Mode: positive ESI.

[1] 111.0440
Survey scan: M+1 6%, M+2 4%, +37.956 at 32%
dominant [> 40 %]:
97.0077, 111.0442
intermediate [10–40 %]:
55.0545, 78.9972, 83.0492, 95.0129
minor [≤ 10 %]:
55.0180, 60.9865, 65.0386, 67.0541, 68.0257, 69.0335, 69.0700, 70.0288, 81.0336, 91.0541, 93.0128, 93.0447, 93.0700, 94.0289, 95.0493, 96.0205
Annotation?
Composition C6H7O2+; not identified further. May be an in-source fragment. Elutes at 165 s. Energy setting: 60.
Annotated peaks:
  m/z 111.0442 C6H7O2+ precursor
  m/z 96.0205 C5H4O2+•
  m/z 95.0129 C5H3O2+ (CH4 lost)
  m/z 83.0492 C5H7O+ (CO lost)
  m/z 69.0335 C4H5O+ (C2H2O lost)
  m/z 67.0541 C5H7+ (CO2 lost)
  m/z 65.0386 C5H5+ (CH2O2 lost)
  m/z 55.0545 C4H7+ (C2O2 lost)
  m/z 55.0180 C3H3O+ (C3H4O lost)

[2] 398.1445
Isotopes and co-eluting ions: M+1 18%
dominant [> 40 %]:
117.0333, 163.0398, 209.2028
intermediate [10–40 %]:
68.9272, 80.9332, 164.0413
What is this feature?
Ion formula probably C18H24NO9+. A better scan would help confirm this. Elutes at 170 s. Energy setting: 60.
Annotated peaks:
  m/z 163.0398 C9H7O3+
  m/z 117.0333 C8H5O+

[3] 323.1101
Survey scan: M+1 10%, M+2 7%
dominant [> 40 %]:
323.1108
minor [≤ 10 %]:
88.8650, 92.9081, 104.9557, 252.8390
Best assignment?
Composition C14H20NaO7+; not identified further. This ion alone may not settle the call. Elutes at 165 s. Energy setting: 60.

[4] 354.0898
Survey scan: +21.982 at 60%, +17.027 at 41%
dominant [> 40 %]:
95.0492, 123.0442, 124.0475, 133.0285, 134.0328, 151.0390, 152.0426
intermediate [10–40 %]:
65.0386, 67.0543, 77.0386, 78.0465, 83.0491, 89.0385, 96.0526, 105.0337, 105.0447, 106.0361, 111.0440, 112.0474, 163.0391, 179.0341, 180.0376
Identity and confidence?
Tentatively Chlorogenoquinone (Not validated), O=C(C=CC1=CC(=O)C(=O)C=C1)OC1CC(O)(C(=O)O)CC(O)C1O or a related isomer (C16H16O9, [M+H]+). The selected precursor is its M+1 isotope peak. Elutes at 170 s. Energy setting: 60.

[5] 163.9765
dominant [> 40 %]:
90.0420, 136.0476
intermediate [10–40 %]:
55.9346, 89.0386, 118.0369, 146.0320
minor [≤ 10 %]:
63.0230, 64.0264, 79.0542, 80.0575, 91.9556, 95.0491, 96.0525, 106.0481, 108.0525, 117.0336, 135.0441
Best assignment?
Likely inorganic or metal-containing ion. A better scan would help confirm this. The spectrum may be mixed. Elutes at 170 s. Energy setting: 60.

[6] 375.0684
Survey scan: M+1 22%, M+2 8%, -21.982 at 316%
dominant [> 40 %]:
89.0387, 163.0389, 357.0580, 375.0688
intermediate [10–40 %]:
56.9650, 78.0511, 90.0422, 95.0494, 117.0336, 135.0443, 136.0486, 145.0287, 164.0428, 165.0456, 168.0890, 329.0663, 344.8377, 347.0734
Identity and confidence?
Ion C16H16NaO9+, likely [M+Na]+ of C16H16O9; structure open. Elutes at 174 s. Energy setting: 60.
Possible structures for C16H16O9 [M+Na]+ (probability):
  Chlorogenoquinone (Not validated), O=C(C=CC1=CC(=O)C(=O)C=C1)OC1CC(O)(C(=O)O)CC(O)C1O, p=0.15
  something else, p=0.85
Annotated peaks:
  m/z 375.0688 C16H16NaO9+ precursor
  m/z 357.0580 C16H14NaO8+ (H2O lost)
  m/z 347.0734 C15H16NaO8+ (CO lost)
  m/z 163.0389 C9H7O3+
  m/z 145.0287 C9H5O2+
  m/z 135.0443 C8H7O2+
  m/z 117.0336 C8H5O+
  m/z 95.0494 C6H7O+
  m/z 89.0387 C7H5+

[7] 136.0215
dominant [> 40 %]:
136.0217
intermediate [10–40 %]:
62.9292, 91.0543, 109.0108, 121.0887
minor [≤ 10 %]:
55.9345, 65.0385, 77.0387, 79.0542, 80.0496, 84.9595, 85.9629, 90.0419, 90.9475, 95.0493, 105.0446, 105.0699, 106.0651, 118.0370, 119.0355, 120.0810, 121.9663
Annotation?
Composition C7H6NS+; not identified further. The spectrum may be mixed. Elutes at 168 s. Energy setting: 60.

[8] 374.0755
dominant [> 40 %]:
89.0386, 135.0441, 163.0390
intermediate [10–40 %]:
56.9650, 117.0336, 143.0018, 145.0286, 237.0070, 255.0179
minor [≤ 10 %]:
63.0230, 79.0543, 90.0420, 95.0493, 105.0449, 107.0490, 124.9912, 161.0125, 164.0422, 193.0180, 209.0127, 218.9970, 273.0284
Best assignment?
Fragments with one fitting formula: 107.0490 C7H7O+, 95.0493 C6H7O+, 89.0386 C7H5+, 79.0543 C6H7+, 63.0230 C5H3+. Elutes at 172 s. Energy setting: 60.

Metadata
Organism: Cormus domestica
Instrument: Thermo Q Exactive Orbitrap
Study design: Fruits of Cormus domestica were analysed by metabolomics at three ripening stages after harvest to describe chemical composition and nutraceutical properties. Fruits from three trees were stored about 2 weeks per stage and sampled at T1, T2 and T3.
Sample: material: fruit; method: positive mode, data-dependent top5 MS2; extract: ethanol:water 4:1; time: T1 (harvest ripening stage 1); chromatography: Reversed phase; ACQUITY UPLC BEH C18 (100 x 2.1mm,1.7um)
Dataset: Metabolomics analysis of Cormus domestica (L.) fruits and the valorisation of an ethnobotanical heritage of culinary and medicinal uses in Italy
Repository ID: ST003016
